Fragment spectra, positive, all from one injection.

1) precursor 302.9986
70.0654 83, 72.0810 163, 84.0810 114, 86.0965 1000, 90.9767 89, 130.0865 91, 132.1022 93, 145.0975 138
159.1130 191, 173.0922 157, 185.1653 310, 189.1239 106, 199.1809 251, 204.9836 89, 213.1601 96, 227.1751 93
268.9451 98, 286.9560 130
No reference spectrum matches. Formula: undetermined. Fragments with one fitting formula: 86.0965 C5H12N+, 84.0810 C5H10N+, 72.0810 C4H10N+, 70.0654 C4H8N+. Often a marker: 86.0965 (leucine or isoleucine immonium); isomers are possible. Eluted at 0.9 min.

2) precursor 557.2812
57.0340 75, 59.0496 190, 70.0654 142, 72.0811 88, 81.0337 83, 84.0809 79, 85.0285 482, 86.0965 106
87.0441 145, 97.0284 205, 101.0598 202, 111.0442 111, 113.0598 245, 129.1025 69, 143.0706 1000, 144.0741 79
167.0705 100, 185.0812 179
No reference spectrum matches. Ranked ion formulas (unconfirmed): C34H38FN2O4+ 0.71. The first would be C34H37FN2O4 as [M+H]+. Assuming C34H38FN2O4+: main product ions: 185.0812 C9H13O4+, 167.0705 C9H11O3+, 143.0706 C7H11O3+, 129.1025 C6H13N2O+, 113.0598 C6H9O2+, 111.0442 C6H7O2+, 101.0598 C5H9O2+, 97.0284 C5H5O2+, 87.0441 C4H7O2+, 86.0965 C5H12N+, 85.0285 C4H5O2+, 84.0809 C5H10N+, 81.0337 C5H5O+, 72.0811 C4H10N+, 70.0654 C4H8N+, 59.0496 C3H7O+, 57.0340 C3H5O+. Eluted at 2.3 min.

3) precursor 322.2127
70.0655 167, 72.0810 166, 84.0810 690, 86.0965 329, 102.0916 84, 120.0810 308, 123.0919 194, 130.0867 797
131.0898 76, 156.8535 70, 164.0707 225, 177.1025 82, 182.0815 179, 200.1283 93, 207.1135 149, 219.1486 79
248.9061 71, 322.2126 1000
Best ion formula, uncertain: C17H28N3O3+. Another ion of the same compound would help confirm this. Confidence 0.82. Eluted at 1.1 min.
Assigned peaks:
  70.0655: C4H8N+
  72.0810: C4H10N+
  84.0810: C5H10N+
  86.0965: C5H12N+
  102.0916: C5H12NO+
  120.0810: C8H10N+
  123.0919: C7H11N2+
  130.0867: C6H12NO2+
  164.0707: C9H10NO2+
  177.1025: C10H13N2O+
  182.0815: C9H12NO3+
  200.1283: C10H18NO3+
  207.1135: C11H15N2O2+
  219.1486: C13H19N2O+
  322.2126: C17H28N3O3+ (precursor)

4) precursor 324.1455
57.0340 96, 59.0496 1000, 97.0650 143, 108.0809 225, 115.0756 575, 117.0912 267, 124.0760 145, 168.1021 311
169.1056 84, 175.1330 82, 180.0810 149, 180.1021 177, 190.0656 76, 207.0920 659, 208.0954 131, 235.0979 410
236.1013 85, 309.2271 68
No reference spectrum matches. Formula: undetermined. Fragments with one fitting formula: 168.1021 C9H14NO2+, 124.0760 C7H10NO+, 117.0912 C6H13O2+, 115.0756 C6H11O2+, 108.0809 C7H10N+, 97.0650 C6H9O+, 59.0496 C3H7O+, 57.0340 C3H5O+. Eluted at 3.1 min.

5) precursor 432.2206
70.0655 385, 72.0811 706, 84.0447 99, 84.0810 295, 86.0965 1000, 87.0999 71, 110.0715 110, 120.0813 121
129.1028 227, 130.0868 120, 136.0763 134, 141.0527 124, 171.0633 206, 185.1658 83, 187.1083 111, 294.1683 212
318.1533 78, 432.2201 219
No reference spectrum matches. Formula: undetermined. Fragments with one fitting formula: 136.0763 C8H10NO+, 130.0868 C6H12NO2+, 129.1028 C6H13N2O+, 120.0813 C8H10N+, 110.0715 C5H8N3+, 86.0965 C5H12N+, 84.0810 C5H10N+, 84.0447 C4H6NO+, 72.0811 C4H10N+, 70.0655 C4H8N+. Often a marker: 86.0965 (leucine or isoleucine immonium), 84.0810 (lysine or pipecolate immonium), 70.0655 (proline immonium); isomers are possible. Eluted at 2.2 min.

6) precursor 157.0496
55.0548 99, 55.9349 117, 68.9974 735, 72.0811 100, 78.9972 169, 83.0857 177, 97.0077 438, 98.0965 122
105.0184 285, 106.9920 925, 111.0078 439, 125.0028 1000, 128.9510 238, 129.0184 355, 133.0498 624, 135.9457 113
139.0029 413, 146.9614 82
The ion is C7H9O4+. May be an in-source fragment. Much of the strong signal is not assigned to this ion. Eluted at 2.7 min.

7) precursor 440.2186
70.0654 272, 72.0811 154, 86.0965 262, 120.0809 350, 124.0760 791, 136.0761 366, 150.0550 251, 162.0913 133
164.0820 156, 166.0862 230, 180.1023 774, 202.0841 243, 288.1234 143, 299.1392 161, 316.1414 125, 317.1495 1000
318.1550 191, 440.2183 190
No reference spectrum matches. Ranked ion formulas (unconfirmed): C24H30N3O5+ 0.35. Fragments with one fitting formula: 136.0761 C8H10NO+, 124.0760 C7H10NO+, 120.0809 C8H10N+, 86.0965 C5H12N+, 72.0811 C4H10N+, 70.0654 C4H8N+. Often a marker: 136.0761 (tyrosine immonium), 120.0809 (phenylalanine immonium), 86.0965 (leucine or isoleucine immonium); isomers are possible. Eluted at 3.0 min.

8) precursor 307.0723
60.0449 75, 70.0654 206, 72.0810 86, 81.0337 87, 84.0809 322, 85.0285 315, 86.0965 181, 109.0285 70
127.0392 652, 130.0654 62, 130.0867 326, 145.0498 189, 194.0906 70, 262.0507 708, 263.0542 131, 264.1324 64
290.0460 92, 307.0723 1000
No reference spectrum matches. Ranked ion formulas (unconfirmed): C12H14F3N2O2S+ 0.09. Mass differences fit NH3 to 290.0460, CH3NO to 262.0507. Fragments with one fitting formula: 130.0867 C6H12NO2+, 127.0392 C6H7O3+, 109.0285 C6H5O2+, 86.0965 C5H12N+, 85.0285 C4H5O2+, 84.0809 C5H10N+, 81.0337 C5H5O+, 72.0810 C4H10N+, 70.0654 C4H8N+, 60.0449 C2H6NO+. Often a marker: 86.0965 (leucine or isoleucine immonium), 84.0809 (lysine or pipecolate immonium), 70.0654 (proline immonium); isomers are possible. Eluted at 0.7 min.

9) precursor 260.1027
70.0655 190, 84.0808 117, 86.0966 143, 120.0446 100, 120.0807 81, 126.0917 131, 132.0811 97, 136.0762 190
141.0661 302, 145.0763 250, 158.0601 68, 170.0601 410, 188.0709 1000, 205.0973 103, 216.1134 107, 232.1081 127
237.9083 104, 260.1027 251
Best ion formula, uncertain: C13H14N3O3+. Another ion of the same compound would help confirm this. Confidence 0.88. Eluted at 1.8 min.
Assigned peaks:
  70.0655: C4H8N+
  84.0808: C5H10N+
  120.0446: C7H6NO+
  120.0807: C8H10N+
  132.0811: C9H10N+
  136.0762: C8H10NO+
  141.0661: C6H9N2O2+
  145.0763: C9H9N2+
  158.0601: C10H8NO+
  170.0601: C11H8NO+
  188.0709: C11H10NO2+
  205.0973: C11H13N2O2+
  216.1134: C12H14N3O+
  232.1081: C12H14N3O2+
  260.1027: C13H14N3O3+ (precursor)

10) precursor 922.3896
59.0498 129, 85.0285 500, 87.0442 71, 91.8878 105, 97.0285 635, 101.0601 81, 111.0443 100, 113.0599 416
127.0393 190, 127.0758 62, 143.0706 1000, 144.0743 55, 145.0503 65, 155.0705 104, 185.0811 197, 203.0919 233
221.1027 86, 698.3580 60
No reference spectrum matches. Formula: undetermined. Fragments with one fitting formula: 155.0705 C8H11O3+, 143.0706 C7H11O3+, 127.0758 C7H11O2+, 127.0393 C6H7O3+, 113.0599 C6H9O2+, 111.0443 C6H7O2+, 101.0601 C5H9O2+, 97.0285 C5H5O2+, 87.0442 C4H7O2+, 85.0285 C4H5O2+. Eluted at 2.1 min.

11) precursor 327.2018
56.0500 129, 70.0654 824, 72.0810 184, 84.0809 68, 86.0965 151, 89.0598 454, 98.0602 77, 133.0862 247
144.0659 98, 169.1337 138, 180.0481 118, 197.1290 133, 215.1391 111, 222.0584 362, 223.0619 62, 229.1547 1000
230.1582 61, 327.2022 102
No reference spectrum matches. Formula: undetermined. Fragments with one fitting formula: 169.1337 C9H17N2O+, 144.0659 C6H10NO3+, 133.0862 C6H13O3+, 98.0602 C5H8NO+, 89.0598 C4H9O2+, 86.0965 C5H12N+, 84.0809 C5H10N+, 72.0810 C4H10N+, 70.0654 C4H8N+, 56.0500 C3H6N+. Often a marker: 133.0862 (polyethylene glycol unit), 89.0598 (polyethylene glycol unit), 86.0965 (leucine or isoleucine immonium); isomers are possible. Eluted at 2.3 min.

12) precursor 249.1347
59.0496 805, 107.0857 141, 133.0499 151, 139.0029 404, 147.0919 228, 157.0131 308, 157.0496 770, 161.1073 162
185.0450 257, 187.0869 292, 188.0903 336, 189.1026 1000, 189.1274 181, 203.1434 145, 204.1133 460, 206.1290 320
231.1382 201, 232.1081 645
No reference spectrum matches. Formula: undetermined. Mass differences fit NH3 to 232.1081, HNCO to 206.1290, CH3NO to 204.1133. Fragments with one fitting formula: 161.1073 C10H13N2+, 147.0919 C9H11N2+, 133.0499 C5H9O4+, 107.0857 C8H11+, 59.0496 C3H7O+. Eluted at 2.8 min.

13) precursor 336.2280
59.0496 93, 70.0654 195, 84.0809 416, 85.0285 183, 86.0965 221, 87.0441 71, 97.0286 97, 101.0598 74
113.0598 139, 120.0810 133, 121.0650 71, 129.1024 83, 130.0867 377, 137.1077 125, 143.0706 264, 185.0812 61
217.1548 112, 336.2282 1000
C18H30N3O3+; most likely C18H29N3O3 as [M+H]+. No structure assigned. A better scan would help confirm this. Confidence 0.81. Eluted at 2.2 min.
Structure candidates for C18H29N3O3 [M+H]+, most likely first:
  CC(=O)NCCCCNCCCNC(=O)CCc1ccc(O)cc1 (in silico) 0.16
  something else 0.84
Assigned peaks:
  59.0496: C3H7O+
  70.0654: C4H8N+
  84.0809: C5H10N+
  85.0285: C4H5O2+
  86.0965: C5H12N+
  87.0441: C4H7O2+
  97.0286: C5H5O2+
  101.0598: C5H9O2+
  113.0598: C6H9O2+
  120.0810: C8H10N+
  121.0650: C8H9O+
  129.1024: C6H13N2O+
  130.0867: C6H12NO2+
  137.1077: C8H13N2+
  143.0706: C7H11O3+
  217.1548: C10H21N2O3+
  336.2282: C18H30N3O3+ (precursor)

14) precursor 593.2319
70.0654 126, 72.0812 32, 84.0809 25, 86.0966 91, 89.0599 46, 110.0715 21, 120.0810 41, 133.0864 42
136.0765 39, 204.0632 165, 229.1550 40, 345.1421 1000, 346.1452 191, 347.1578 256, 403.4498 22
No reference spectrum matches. Ranked ion formulas (unconfirmed): C32H37N2O7S+ 0.13. Fragments with one fitting formula: 86.0966 C5H12N+, 70.0654 C4H8N+. Eluted at 2.7 min.

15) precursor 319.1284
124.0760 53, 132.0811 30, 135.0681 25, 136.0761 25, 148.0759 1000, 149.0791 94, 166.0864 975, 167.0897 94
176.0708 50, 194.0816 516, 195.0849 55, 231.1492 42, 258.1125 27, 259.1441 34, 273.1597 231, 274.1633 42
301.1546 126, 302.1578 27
Best ion formula, uncertain: C16H19N2O5+. Confidence 0.59. Eluted at 3.2 min.
Assigned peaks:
  124.0760: C7H10NO+
  148.0759: C9H10NO+
  166.0864: C9H12NO2+
  176.0708: C10H10NO2+
  194.0816: C10H12NO3+
  231.1492: C14H19N2O+

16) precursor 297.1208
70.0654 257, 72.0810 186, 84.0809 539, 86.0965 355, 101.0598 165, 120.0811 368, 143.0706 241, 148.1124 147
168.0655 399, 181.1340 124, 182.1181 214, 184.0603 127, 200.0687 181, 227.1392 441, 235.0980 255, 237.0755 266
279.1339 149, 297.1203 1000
C15H18N2NaO3+; most likely C15H18N2O3 as [M+Na]+. No structure assigned. Another ion of the same compound would help confirm this. Confidence 0.80. Eluted at 2.3 min.
Assigned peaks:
  70.0654: C4H8N+
  72.0810: C4H10N+
  84.0809: C5H10N+
  86.0965: C5H12N+
  101.0598: C5H9O2+
  120.0811: C8H10N+
  143.0706: C7H11O3+
  148.1124: C10H14N+
  168.0655: C8H10NO3+
  182.1181: C10H16NO2+
  184.0603: C9H9N2NaO+•
  200.0687: C10H11NNaO2+
  235.0980: C14H14NNaO+•
  237.0755: C13H12NNaO2+•
  297.1203: C15H18N2NaO3+ (precursor)

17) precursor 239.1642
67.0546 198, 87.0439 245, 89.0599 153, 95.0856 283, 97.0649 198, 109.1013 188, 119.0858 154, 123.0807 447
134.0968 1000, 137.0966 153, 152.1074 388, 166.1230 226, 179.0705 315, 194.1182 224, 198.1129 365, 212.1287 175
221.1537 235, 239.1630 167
Best ion formula, uncertain: C14H23O3+. Confidence 0.89. Eluted at 3.1 min.
Assigned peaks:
  67.0546: C5H7+
  87.0439: C4H7O2+
  95.0856: C7H11+
  97.0649: C6H9O+
  109.1013: C8H13+
  119.0858: C9H11+
  123.0807: C8H11O+
  137.0966: C9H13O+
  221.1537: C14H21O2+
  239.1630: C14H23O3+ (precursor)

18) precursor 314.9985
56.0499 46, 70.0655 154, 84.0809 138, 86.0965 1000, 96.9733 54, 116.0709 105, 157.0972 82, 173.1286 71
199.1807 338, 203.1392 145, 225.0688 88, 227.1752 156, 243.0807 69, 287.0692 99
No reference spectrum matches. Formula: undetermined. Fragments with one fitting formula: 86.0965 C5H12N+, 84.0809 C5H10N+, 70.0655 C4H8N+. Often a marker: 86.0965 (leucine or isoleucine immonium), 70.0655 (proline immonium); isomers are possible. Eluted at 1.6 min.

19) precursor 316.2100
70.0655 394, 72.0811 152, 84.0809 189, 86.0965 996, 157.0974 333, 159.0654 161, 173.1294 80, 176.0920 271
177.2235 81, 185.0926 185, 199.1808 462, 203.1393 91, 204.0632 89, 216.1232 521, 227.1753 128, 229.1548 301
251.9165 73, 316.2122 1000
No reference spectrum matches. Formula: undetermined. Fragments with one fitting formula: 86.0965 C5H12N+, 84.0809 C5H10N+, 72.0811 C4H10N+, 70.0655 C4H8N+. Often a marker: 86.0965 (leucine or isoleucine immonium), 84.0809 (lysine or pipecolate immonium), 70.0655 (proline immonium); isomers are possible. Eluted at 1.4 min.

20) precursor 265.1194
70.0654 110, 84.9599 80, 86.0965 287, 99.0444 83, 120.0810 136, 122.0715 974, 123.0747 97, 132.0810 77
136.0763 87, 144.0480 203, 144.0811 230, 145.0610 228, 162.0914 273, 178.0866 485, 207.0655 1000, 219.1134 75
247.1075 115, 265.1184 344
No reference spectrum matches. Formula: undetermined. Fragments with one fitting formula: 145.0610 C5H9N2O3+, 144.0811 C10H10N+, 136.0763 C8H10NO+, 132.0810 C9H10N+, 122.0715 C6H8N3+, 120.0810 C8H10N+, 99.0444 C5H7O2+, 86.0965 C5H12N+, 70.0654 C4H8N+. Often a marker: 86.0965 (leucine or isoleucine immonium); isomers are possible. Eluted at 1.2 min.

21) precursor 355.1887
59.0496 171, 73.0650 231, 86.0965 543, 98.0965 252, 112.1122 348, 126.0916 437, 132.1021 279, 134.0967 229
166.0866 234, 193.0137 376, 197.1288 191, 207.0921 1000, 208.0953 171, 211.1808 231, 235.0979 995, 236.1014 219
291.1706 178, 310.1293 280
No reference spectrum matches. Formula: undetermined. Fragments with one fitting formula: 166.0866 C9H12NO2+, 134.0967 C9H12N+, 132.1021 C6H14NO2+, 126.0916 C7H12NO+, 112.1122 C7H14N+, 98.0965 C6H12N+, 86.0965 C5H12N+, 73.0650 C4H9O+, 59.0496 C3H7O+. Often a marker: 86.0965 (leucine or isoleucine immonium); isomers are possible. Eluted at 3.0 min.

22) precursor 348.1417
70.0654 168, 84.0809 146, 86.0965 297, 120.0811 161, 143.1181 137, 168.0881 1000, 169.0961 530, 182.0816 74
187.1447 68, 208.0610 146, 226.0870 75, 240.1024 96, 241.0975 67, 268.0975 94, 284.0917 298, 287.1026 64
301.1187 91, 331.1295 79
Best ion formula, uncertain: C16H23NNaO6+. Another ion of the same compound would help confirm this. Eluted at 2.4 min.

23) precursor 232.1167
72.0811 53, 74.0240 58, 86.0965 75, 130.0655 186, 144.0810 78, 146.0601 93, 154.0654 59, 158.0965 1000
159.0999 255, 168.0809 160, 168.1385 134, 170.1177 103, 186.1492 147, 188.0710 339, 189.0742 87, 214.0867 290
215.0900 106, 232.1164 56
[M+H]+ of C13H14N2O2; best candidate, uncertain: Tetrahydroharman-3-carboxylic acid, CC1NC(C(=O)O)Cc2c1[nH]c1ccccc21. The selected precursor is its M+1 isotope peak. Confidence 0.63. Eluted at 2.3 min.

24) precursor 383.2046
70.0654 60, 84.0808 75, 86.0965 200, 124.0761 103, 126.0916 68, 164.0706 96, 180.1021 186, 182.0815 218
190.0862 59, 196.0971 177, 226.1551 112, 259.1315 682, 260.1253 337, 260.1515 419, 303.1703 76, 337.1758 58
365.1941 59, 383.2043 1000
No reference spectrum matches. Formula: undetermined. Fragments with one fitting formula: 126.0916 C7H12NO+, 124.0761 C7H10NO+, 86.0965 C5H12N+, 84.0808 C5H10N+, 70.0654 C4H8N+. Often a marker: 86.0965 (leucine or isoleucine immonium); isomers are possible. Eluted at 3.0 min.

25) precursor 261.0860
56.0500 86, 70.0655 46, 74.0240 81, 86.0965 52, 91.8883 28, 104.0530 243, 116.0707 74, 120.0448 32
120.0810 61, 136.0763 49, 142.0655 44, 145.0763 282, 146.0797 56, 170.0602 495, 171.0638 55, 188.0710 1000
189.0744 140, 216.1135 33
[M+H]+ of C13H12N2O4; best candidate, uncertain: O=C(O)C1Cc2c([nH]c3ccccc23)C(C(=O)O)N1. Confidence 0.52. Eluted at 1.9 min.
Structure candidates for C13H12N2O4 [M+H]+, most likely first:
  O=C(O)C1Cc2c([nH]c3ccccc23)C(C(=O)O)N1 0.52
  O=CC(=O)NC(Cc1c[nH]c2ccccc12)C(=O)O (in silico) 0.03
  something else 0.45
Assigned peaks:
  56.0500: C3H6N+
  70.0655: C4H8N+
  74.0240: C2H4NO2+
  120.0810: C8H10N+
  136.0763: C8H10NO+
  142.0655: C10H8N+
  145.0763: C9H9N2+
  170.0602: C11H8NO+
  188.0710: C11H10NO2+
